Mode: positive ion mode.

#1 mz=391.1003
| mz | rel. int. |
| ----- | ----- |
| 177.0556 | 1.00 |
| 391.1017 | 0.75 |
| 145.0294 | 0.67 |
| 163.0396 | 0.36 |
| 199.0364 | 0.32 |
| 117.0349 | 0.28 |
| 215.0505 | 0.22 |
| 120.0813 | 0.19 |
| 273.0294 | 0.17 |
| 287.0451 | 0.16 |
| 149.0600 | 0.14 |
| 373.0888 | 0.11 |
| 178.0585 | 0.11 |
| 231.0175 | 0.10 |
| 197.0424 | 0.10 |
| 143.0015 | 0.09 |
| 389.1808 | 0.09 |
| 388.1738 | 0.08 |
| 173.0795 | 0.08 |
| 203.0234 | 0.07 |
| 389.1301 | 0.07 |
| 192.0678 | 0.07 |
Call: By mass alone: 120.0813 C8H10N+. No formula scored well. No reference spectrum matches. Observed at 3.4 min.

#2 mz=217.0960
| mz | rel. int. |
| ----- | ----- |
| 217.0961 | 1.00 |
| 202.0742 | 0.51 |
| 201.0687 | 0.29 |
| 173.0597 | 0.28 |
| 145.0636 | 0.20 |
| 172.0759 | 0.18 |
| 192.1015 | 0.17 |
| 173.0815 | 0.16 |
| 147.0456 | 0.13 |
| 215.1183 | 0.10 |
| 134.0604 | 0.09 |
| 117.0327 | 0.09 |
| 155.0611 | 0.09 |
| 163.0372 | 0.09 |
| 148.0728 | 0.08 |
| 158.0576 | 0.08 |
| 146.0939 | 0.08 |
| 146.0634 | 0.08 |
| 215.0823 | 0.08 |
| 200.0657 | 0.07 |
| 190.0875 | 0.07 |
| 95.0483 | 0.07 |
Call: Best ion formula, uncertain: C12H13N2O2+. A better scan would help confirm this. Observed at 3.5 min.

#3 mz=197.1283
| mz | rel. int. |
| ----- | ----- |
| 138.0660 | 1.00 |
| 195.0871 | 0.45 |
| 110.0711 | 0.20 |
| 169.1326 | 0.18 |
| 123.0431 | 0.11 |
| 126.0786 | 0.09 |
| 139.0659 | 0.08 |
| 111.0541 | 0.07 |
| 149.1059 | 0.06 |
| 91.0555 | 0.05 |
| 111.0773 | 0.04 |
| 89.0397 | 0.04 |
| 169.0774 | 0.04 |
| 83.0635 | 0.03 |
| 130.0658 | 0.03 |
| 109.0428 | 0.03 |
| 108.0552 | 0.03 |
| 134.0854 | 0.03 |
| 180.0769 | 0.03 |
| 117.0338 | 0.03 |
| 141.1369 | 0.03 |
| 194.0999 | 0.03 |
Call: Losses from the precursor: CO to 169.1326. By mass alone: 138.0660 C6H8N3O+. No formula scored well. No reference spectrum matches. Observed at 3.6 min.

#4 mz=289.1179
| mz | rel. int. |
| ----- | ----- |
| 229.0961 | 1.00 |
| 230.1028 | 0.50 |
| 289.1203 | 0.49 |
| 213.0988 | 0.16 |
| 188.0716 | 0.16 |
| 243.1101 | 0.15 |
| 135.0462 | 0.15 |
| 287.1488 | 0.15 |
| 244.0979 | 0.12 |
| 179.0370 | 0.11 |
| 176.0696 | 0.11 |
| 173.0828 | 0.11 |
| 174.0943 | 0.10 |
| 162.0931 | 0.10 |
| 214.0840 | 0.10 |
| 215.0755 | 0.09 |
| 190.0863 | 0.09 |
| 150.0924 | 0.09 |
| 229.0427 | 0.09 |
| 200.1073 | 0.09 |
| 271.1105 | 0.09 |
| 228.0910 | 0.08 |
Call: Likely formula C15H16N2O4 ([M+H]+, ion C15H17N2O4+). Observed at 3.6 min.

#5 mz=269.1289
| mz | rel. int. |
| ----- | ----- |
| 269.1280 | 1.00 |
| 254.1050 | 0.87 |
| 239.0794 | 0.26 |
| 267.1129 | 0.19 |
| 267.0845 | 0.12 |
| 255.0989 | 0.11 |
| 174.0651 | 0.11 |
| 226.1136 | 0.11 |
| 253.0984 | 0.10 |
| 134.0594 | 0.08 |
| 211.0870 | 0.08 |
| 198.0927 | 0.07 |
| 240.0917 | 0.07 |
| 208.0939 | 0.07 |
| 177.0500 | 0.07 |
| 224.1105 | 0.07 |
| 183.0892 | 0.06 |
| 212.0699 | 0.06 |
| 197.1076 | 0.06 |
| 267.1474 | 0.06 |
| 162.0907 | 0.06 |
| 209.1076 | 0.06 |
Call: Best ion formula, uncertain: C16H17N2O2+. Observed at 3.6 min.

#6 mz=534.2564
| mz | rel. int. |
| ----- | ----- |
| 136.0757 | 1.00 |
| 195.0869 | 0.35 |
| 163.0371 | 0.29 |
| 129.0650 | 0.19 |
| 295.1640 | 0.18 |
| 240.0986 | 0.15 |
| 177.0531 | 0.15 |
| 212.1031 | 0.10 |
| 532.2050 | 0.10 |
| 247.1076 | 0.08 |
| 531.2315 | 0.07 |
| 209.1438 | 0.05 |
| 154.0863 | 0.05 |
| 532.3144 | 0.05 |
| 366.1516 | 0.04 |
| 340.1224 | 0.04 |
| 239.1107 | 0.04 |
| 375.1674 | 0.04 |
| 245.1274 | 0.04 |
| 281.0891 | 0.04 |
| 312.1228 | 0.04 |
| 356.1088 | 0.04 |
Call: Best ion formula, uncertain: C25H36N5O8+. Observed at 3.7 min.
Peak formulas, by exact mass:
  m/z 375.1674 C18H23N4O5+ loss of C7H13NO3
  m/z 312.1228 C18H18NO4+
  m/z 281.0891 C11H13N4O5+
  m/z 247.1076 C13H15N2O3+
  m/z 240.0986 C10H14N3O4+
  m/z 212.1031 C9H14N3O3+
  m/z 177.0531 C8H7N3O2+•
  m/z 163.0371 C7H5N3O2+•
  m/z 154.0863 C8H12NO2+
  m/z 136.0757 C8H10NO+
  m/z 129.0650 C5H9N2O2+

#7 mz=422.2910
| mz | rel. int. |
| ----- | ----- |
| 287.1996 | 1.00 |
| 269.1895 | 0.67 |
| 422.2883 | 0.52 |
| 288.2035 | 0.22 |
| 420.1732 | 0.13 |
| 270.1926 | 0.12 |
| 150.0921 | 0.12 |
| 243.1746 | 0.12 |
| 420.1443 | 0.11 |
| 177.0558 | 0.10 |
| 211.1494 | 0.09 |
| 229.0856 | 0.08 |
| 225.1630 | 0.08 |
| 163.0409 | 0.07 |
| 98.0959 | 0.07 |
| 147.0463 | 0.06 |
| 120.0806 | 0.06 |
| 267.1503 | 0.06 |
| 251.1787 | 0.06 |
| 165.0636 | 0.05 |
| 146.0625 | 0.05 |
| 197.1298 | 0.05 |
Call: By mass alone: 150.0921 C9H12NO+, 120.0806 C8H10N+, 98.0959 C6H12N+. No formula scored well. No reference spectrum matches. Observed at 3.8 min.

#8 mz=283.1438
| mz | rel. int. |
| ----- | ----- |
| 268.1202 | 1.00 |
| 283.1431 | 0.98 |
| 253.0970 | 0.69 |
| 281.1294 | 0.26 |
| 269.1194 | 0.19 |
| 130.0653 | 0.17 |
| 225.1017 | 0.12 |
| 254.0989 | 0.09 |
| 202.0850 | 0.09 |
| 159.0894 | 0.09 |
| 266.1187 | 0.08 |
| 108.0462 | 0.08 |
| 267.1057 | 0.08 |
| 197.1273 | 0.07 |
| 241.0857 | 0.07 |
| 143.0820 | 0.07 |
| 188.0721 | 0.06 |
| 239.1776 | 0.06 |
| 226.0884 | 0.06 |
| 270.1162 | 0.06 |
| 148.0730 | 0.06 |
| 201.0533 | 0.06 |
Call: Likely formula C17H18N2O2 ([M+H]+, ion C17H19N2O2+). Observed at 3.8 min.
Peak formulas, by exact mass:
  m/z 283.1431 precursor
  m/z 268.1202 C16H16N2O2+•
  m/z 266.1187 C17H16NO2+ loss of NH3
  m/z 253.0970 C15H13N2O2+ loss of C2H6
  m/z 225.1017 C14H13N2O+ loss of C3H6O
  m/z 143.0820 C6H11N2O2+ loss of C11H8
  m/z 130.0653 C9H8N+ loss of C8H11NO2

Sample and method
Source given for the study: food metagenome
MS platform: maXis
Material: AA Kenyan coffee beans raw
Extract: ethanol
Method: dilution 1x
Project: GFOP - Food - Plate16 fruit/veg
